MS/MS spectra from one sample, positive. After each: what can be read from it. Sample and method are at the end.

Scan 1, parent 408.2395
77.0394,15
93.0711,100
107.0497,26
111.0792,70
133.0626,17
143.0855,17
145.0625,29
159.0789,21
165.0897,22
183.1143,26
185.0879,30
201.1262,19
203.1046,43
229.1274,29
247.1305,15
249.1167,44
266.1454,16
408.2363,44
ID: Best ion formula, uncertain: C22H34NO6+. Observed at 297 s.

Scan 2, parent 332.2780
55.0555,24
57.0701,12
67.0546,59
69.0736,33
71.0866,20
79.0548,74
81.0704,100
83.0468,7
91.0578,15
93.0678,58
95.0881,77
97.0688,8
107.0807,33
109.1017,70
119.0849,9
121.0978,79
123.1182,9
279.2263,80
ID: Best ion formula, uncertain: C18H38NO4+. A better scan would help confirm this. Observed at 323 s.

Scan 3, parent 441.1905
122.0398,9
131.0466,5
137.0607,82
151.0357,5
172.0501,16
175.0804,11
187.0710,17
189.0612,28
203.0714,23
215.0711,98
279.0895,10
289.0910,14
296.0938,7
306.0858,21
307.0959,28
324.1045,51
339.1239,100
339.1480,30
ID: [M+H]+ of C25H28O7; best candidate, uncertain: COc1cc(C2Oc3c(OC)cc(C=CC=O)cc3C2COC(=O)CC(C)C)ccc1O. Estimated probability 0.56. Observed at 295 s.
Peaks: 339.1239: C20H19O5+ | 307.0959: C19H15O4+ | 279.0895: C14H15O6+ | 215.0711: C13H11O3+ | 203.0714: C12H11O3+ | 137.0607: C8H9O2+
Ranked candidates for C25H28O7 [M+H]+: COc1cc(C2Oc3c(OC)cc(C=CC=O)cc3C2COC(=O)CC(C)C)ccc1O: 56% | other: 44%

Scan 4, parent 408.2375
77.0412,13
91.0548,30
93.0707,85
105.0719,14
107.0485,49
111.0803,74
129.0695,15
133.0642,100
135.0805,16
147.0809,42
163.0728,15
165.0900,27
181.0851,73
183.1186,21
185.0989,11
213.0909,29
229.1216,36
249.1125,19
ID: Ion C22H34NO6+, likely [M+NH4]+ of C22H30O6; structure open. Estimated probability 0.83. Observed at 316 s.
Peaks: 249.1125: C14H17O4+ | 229.1216: C15H17O2+ | 213.0909: C14H13O2+ | 183.1186: C14H15+ | 181.0851: C10H13O3+ | 165.0900: C10H13O2+ | 147.0809: C10H11O+ | 135.0805: C9H11O+ | 133.0642: C9H9O+ | 129.0695: C10H9+ | 111.0803: C7H11O+ | 107.0485: C7H7O+ | 93.0707: C7H9+ | 91.0548: C7H7+

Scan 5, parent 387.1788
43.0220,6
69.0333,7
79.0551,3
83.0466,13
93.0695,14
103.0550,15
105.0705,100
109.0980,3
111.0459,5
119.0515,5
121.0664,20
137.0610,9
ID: Ion C22H27O6+, likely [M+H]+ of C22H26O6; structure open. Estimated probability 0.89. Observed at 309 s.
Peaks: 137.0610: C8H9O2+ | 121.0664: C8H9O+ | 105.0705: C8H9+ | 103.0550: C8H7+ | 93.0695: C7H9+ | 69.0333: C4H5O+
Ranked candidates for C22H26O6 [M+H]+: Cc1ccc(C2OC3COC(c4ccc(C)cc4)OC3C(C(O)CO)O2)cc1: 51% | Cc1ccc(C2OCC(C3OC(c4ccc(C)cc4)OC3C(O)CO)O2)cc1: 5% | Cc1ccc(C2OCC(C(O)C(O)C3COC(c4ccc(C)cc4)O3)O2)cc1: 4% | other: 40%

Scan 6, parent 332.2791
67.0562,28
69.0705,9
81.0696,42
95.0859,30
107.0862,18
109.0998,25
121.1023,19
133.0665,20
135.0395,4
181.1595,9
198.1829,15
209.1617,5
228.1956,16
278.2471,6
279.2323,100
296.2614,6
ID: Ion C18H38NO4+, likely [M+H]+ of C18H37NO4; structure open. Class: Fatty Acyls. Estimated probability 0.79. Observed at 309 s.
Peaks: 296.2614: C18H34NO2+ (2 H2O lost) | 279.2323: C18H31O2+ (2 H2O + NH3 lost) | 278.2471: C18H32NO+ (3 H2O lost) | 228.1956: C13H26NO2+ | 181.1595: C12H21O+ | 133.0665: C9H9O+ | 121.1023: C9H13+ | 109.0998: C8H13+ | 107.0862: C8H11+ | 95.0859: C7H11+ | 81.0696: C6H9+ | 69.0705: C5H9+

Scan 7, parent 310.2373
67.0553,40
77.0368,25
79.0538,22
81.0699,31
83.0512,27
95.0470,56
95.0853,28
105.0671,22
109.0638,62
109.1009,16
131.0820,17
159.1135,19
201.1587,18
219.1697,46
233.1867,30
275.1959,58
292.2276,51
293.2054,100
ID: Best ion formula, uncertain: C18H32NO3+. Much of the strong signal is not assigned to this ion. Observed at 316 s.

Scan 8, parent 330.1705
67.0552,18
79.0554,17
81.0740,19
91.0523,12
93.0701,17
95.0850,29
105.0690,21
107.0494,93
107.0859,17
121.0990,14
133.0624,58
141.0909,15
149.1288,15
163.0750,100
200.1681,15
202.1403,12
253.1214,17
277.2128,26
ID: Likely c1cc(OCC2CO2)ccc1Cc1ccc(OCC2CO2)cc1 or a close isomer (C19H20O4, [M+NH4]+). Estimated probability 0.76. Observed at 324 s.
Peaks: 253.1214: C17H17O2+ (C2H7NO2 lost) | 163.0750: C10H11O2+ | 141.0909: C8H13O2+ | 107.0859: C8H11+ | 107.0494: C7H7O+ | 105.0690: C8H9+ | 95.0850: C7H11+ | 93.0701: C7H9+ | 79.0554: C6H7+ | 67.0552: C5H7+
Ranked candidates for C19H20O4 [M+NH4]+: c1cc(OCC2CO2)ccc1Cc1ccc(OCC2CO2)cc1: 42% | c1ccc(OCC2CO2)c(Cc2ccccc2OCC2CO2)c1: 4% | other: 54%

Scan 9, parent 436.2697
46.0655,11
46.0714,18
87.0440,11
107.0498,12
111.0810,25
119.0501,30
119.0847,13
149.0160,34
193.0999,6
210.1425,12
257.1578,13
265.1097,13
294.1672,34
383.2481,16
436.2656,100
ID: By mass alone: 87.0440 C4H7O2+, 46.0655 C2H8N+. Observed at 296 s.

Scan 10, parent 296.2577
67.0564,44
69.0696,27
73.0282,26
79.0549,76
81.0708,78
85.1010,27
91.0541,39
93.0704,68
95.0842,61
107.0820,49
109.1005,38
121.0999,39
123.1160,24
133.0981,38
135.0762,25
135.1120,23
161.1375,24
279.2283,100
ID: Best ion formula, uncertain: C18H34NO2+. Estimated probability 0.86. Observed at 330 s.
Peaks: 123.1160: C9H15+ | 121.0999: C9H13+ | 109.1005: C8H13+ | 95.0842: C7H11+ | 93.0704: C7H9+ | 91.0541: C7H7+ | 85.1010: C6H13+ | 81.0708: C6H9+ | 79.0549: C6H7+ | 73.0282: C3H5O2+ | 69.0696: C5H9+

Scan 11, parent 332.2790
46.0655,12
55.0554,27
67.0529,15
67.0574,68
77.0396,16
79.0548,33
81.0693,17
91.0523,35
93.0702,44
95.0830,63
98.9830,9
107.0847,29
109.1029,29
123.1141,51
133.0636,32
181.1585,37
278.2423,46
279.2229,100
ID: Best ion formula, uncertain: C18H38NO4+. A better scan would help confirm this. Observed at 315 s.

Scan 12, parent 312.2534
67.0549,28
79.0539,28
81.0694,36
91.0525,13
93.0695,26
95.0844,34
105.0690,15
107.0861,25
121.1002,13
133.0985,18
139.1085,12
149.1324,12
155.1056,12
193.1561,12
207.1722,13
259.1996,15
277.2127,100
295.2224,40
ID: The ion is C18H34NO3+. Estimated probability 1.00. Observed at 324 s.
Peaks: 155.1056: C9H15O2+ | 149.1324: C11H17+ | 121.1002: C9H13+ | 107.0861: C8H11+ | 105.0690: C8H9+ | 95.0844: C7H11+ | 93.0695: C7H9+ | 81.0694: C6H9+ | 79.0539: C6H7+ | 67.0549: C5H7+

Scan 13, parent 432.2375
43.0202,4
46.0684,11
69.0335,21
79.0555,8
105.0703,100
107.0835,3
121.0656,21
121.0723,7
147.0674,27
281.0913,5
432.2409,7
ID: Best ion formula, uncertain: C24H34NO6+. Estimated probability 0.79. Observed at 321 s.
Peaks: 432.2409: C24H34NO6+ (precursor) | 121.0656: C8H9O+ | 105.0703: C8H9+ | 79.0555: C6H7+ | 69.0335: C4H5O+

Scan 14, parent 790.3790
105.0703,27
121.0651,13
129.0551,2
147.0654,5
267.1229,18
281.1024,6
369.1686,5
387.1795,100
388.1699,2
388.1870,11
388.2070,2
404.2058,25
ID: Ion C44H56NO12+, likely [2M+NH4]+ of C22H26O6; structure open. Another ion of the same compound would help confirm this. Estimated probability 0.86. Observed at 325 s.
Peaks: 404.2058: C22H30NO6+ | 387.1795: C22H27O6+ | 369.1686: C22H25O5+ | 281.1024: C14H17O6+ | 267.1229: C14H19O5+ | 147.0654: C6H11O4+ | 121.0651: C8H9O+ | 105.0703: C8H9+

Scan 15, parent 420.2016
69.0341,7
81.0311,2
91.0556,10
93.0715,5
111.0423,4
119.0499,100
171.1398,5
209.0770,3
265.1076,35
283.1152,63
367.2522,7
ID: Ion C22H30NO7+, likely [M+NH4]+ of C22H26O7; structure open. Estimated probability 0.89. Observed at 318 s.
Peaks: 283.1152: C14H19O6+ | 265.1076: C14H17O5+ | 171.1398: C10H19O2+ | 119.0499: C8H7O+ | 93.0715: C7H9+ | 91.0556: C7H7+ | 69.0341: C4H5O+

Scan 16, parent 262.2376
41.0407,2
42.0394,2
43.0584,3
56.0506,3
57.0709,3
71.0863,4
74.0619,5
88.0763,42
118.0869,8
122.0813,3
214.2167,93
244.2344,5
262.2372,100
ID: [M+H]+ of C14H31NO3; a weak lead is N,N-bis(2-hydroxyethyl)decan-1-amine oxide, CCCCCCCCCC[N+]([O-])(CCO)CCO or something close to it. Estimated probability 0.62. Observed at 302 s.
Peaks: 262.2372: C14H32NO3+ (precursor) | 214.2167: C13H28NO+ (CH4O2 lost) | 118.0869: C5H12NO2+ | 88.0763: C4H10NO+ | 71.0863: C5H11+
Ranked candidates for C14H31NO3 [M+H]+: N,N-bis(2-hydroxyethyl)decan-1-amine oxide, CCCCCCCCCC[N+]([O-])(CCO)CCO: 62% | other: 38%

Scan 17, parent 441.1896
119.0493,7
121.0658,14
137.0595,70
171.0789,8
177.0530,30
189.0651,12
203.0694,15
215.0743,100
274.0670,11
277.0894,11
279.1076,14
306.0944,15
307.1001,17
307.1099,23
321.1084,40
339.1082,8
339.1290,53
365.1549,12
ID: The ion is C25H29O7+. A better scan would help confirm this. Much of the strong signal is not assigned to this ion. Observed at 296 s.

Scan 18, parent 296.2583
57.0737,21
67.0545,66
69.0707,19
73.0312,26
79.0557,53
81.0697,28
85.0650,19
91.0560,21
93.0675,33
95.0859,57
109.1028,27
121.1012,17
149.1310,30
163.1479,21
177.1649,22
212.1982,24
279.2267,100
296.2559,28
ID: Best ion formula, uncertain: C18H34NO2+. Estimated probability 0.89. Observed at 299 s.
Peaks: 296.2559: C18H34NO2+ (precursor) | 177.1649: C13H21+ | 163.1479: C12H19+ | 121.1012: C9H13+ | 109.1028: C8H13+ | 95.0859: C7H11+ | 85.0650: C5H9O+ | 81.0697: C6H9+ | 79.0557: C6H7+ | 69.0707: C5H9+ | 67.0545: C5H7+

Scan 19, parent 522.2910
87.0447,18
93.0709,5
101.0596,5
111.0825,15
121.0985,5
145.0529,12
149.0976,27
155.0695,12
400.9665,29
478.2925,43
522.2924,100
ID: By mass alone: 93.0709 C7H9+, 87.0447 C4H7O2+. Observed at 303 s.

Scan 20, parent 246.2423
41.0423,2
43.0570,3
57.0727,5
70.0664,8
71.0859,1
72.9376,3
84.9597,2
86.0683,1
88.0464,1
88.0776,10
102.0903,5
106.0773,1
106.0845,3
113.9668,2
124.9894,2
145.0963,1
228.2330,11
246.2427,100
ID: The ion is C14H32NO2+. A better scan would help confirm this. Observed at 292 s.

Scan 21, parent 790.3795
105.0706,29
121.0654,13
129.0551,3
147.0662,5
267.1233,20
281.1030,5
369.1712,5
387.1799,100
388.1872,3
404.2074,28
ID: Ion C44H56NO12+, likely [2M+NH4]+ of C22H26O6; structure open. Another ion of the same compound would help confirm this. Estimated probability 0.80. Observed at 328 s.
Peaks: 404.2074: C22H30NO6+ | 387.1799: C22H27O6+ | 369.1712: C22H25O5+ | 281.1030: C14H17O6+ | 267.1233: C14H19O5+ | 147.0662: C6H11O4+ | 121.0654: C8H9O+ | 105.0706: C8H9+

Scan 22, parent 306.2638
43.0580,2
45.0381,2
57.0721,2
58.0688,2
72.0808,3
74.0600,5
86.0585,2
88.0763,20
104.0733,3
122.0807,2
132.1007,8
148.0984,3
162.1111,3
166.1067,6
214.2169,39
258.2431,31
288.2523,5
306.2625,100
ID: Best ion formula, uncertain: C16H36NO4+. Estimated probability 0.89. Observed at 299 s.
Peaks: 306.2625: C16H36NO4+ (precursor) | 288.2523: C16H34NO3+ (H2O lost) | 258.2431: C15H32NO2+ (CH4O2 lost) | 214.2169: C13H28NO+ (C3H8O3 lost) | 166.1067: C6H16NO4+ | 162.1111: C7H16NO3+ | 148.0984: C6H14NO3+ | 132.1007: C6H14NO2+ | 122.0807: C4H12NO3+ | 88.0763: C4H10NO+ | 74.0600: C3H8NO+ | 72.0808: C4H10N+
Ranked candidates for C16H35NO4 [M+H]+: 3-[decyl(2,3-dihydroxypropyl)amino]propane-1,2-diol, CCCCCCCCCCN(CC(O)CO)CC(O)CO: 9% | CCCCCCCCCC[N+]([O-])(CCO)CCOCCO (in silico): 6% | other: 85%

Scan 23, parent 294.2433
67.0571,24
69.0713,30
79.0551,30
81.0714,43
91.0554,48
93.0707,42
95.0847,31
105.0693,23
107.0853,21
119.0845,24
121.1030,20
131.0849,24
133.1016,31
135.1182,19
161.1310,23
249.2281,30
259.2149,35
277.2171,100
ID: Best ion formula, uncertain: C18H32NO2+. Estimated probability 0.83. Observed at 312 s.
Peaks: 277.2171: C18H29O2+ (NH3 lost) | 135.1182: C10H15+ | 133.1016: C10H13+ | 131.0849: C10H11+ | 119.0845: C9H11+ | 107.0853: C8H11+ | 105.0693: C8H9+ | 95.0847: C7H11+ | 93.0707: C7H9+ | 91.0554: C7H7+ | 81.0714: C6H9+ | 79.0551: C6H7+ | 69.0713: C5H9+

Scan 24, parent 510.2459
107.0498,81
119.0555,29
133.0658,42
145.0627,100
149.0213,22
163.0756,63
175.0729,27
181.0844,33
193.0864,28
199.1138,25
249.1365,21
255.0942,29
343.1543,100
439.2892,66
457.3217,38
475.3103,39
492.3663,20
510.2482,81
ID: Best ion formula, uncertain: C29H36NO7+. A better scan would help confirm this. Observed at 322 s.

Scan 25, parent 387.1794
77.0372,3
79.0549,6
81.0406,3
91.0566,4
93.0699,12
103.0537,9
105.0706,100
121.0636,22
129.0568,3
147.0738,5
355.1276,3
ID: Ion C22H27O6+, likely [M+H]+ of C22H26O6; structure open. Estimated probability 0.90. Observed at 321 s.
Peaks: 121.0636: C8H9O+ | 105.0706: C8H9+ | 103.0537: C8H7+ | 93.0699: C7H9+ | 79.0549: C6H7+
Ranked candidates for C22H26O6 [M+H]+: Cc1ccc(C2OC3COC(c4ccc(C)cc4)OC3C(C(O)CO)O2)cc1: 51% | Cc1ccc(C2OCC(C3OC(c4ccc(C)cc4)OC3C(O)CO)O2)cc1: 5% | Cc1ccc(C2OCC(C(O)C(O)C3COC(c4ccc(C)cc4)O3)O2)cc1: 4% | other: 40%

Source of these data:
Source given for the study: unidentified soil organisms
Instrument: TripleTOF 5600
Method: positive mode, TripleTOF 5600
Material: soil
Dataset: Nitrogen deposition soil samples
